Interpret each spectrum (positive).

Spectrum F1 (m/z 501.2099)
385.1240 100 C19H22NaO7+
179.0842 100
163.0716 86
177.1278 71 C12H17O+
501.2093 27 precursor
315.1586 20 C19H23O4+
100.9112 19
123.0066 18
Identity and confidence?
Ion formula probably C25H34NaO9+. Another ion of the same compound would help confirm this. Estimated probability 0.83. Observed at 8.4 min.

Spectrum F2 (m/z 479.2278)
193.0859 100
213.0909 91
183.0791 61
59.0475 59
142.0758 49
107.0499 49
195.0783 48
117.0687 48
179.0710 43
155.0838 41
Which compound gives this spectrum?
Ion formula probably C25H35O9+. A better scan would help confirm this. Observed at 8.4 min.

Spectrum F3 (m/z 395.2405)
109.1002 100 C8H13+
83.0856 87 C6H11+
135.1160 57 C10H15+
73.0763 42
195.0882 9
83.1124 7
135.1422 3
109.1452 3
Identity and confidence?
Ion C20H36NaO6+, likely [M+Na]+ of C20H36O6; structure open. Estimated probability 0.74. Observed at 8.4 min.
Structure candidates for C20H36O6 [M+Na]+, most likely first: 4,7-di(butanoyloxy)octyl butanoate, CCCC(=O)OCCCC(CCC(C)OC(=O)CCC)OC(=O)CCC (0.46); other (0.54)

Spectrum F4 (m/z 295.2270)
57.0695 100 C4H9+
67.0540 88 C5H7+
55.0539 83 C4H7+
131.0843 68
55.0178 54 C3H3O+
138.9613 46
133.0632 32
163.1085 29
110.9065 28
83.0841 28
What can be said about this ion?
Ion C18H31O3+, likely [M+H]+ of C18H30O3; structure open. Estimated probability 0.80. Observed at 8.4 min.
Structure candidates for C18H30O3 [M+H]+, most likely first: 8-(5-hexylfuran-2-yl)octanoic acid, CCCCCCc1ccc(CCCCCCCC(=O)O)o1 (0.26); other (0.74)

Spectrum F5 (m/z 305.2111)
131.0845 100 C10H11+
157.1006 71 C12H13+
171.1170 45 C13H15+
123.0799 43 C8H11O+
93.0706 36 C7H9+
145.0996 36
113.0967 33 C7H13O+
55.0534 32 C4H7+
123.0115 32
117.0697 26 C9H9+
What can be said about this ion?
Ion C19H29O3+, likely [M+H]+ of C19H28O3; structure open. Estimated probability 0.71. Observed at 8.4 min.
Structure candidates for C19H28O3 [M+H]+, most likely first: 11beta,17beta-dihydroxyandrost-4-ene-3-one, CC12CCC(=O)C=C1CCC1C2C(O)CC2(C)C(O)CCC12 (0.32); CC12CC(O)C3C(CCC4CC5OC5CC43C)C1CCC2=O (0.10); CC12CC(=O)C3C(CCC4CC(=O)CCC43C)C1CC(O)C2 (0.07); 11-Ketodihydrotestosterone, CC12CC(=O)C3C(CCC4CC(=O)CCC43C)C1CCC2O (0.07); other (0.44)

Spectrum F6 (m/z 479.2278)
147.0795 100 C10H11O+
159.1149 96
125.0585 61
231.1023 55
95.0482 51 C6H7O+
123.0425 51
159.0797 49 C11H11O+
67.0541 49 C5H7+
135.1175 39 C10H15+
71.0852 38 C5H11+
What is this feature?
Ion formula probably C25H35O9+. Estimated probability 0.84. Observed at 8.3 min.

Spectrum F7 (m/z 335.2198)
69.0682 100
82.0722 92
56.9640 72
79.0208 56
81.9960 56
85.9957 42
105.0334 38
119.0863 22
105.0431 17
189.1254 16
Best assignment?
Composition C18H32NaO4+; not identified further. Another ion of the same compound would help confirm this. Much of the strong signal is not assigned to this ion. Observed at 8.5 min.

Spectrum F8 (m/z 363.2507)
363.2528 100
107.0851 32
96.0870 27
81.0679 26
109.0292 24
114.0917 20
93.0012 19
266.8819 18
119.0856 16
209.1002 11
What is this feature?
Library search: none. Formula: undetermined. By mass alone: 119.0856 C9H11+, 114.0917 C6H12NO+, 107.0851 C8H11+. Observed at 8.4 min.

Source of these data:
Sample origin: Austrobuxus carunculatus
Preparation in this study: Fruit extracted with ethyl acetate; Agilent 6540 Q-TOF LC-MS/MS, DDA, positive ionisation.
Extract: ethyl acetate
Method: Agilent 6540 Q-TOF, DDA, positive mode
Material: fruit
Project: Austrobuxus carunculatus submission
Tags: Plant, Austrobuxus, Natural Product, Picrodendraceae
Accession: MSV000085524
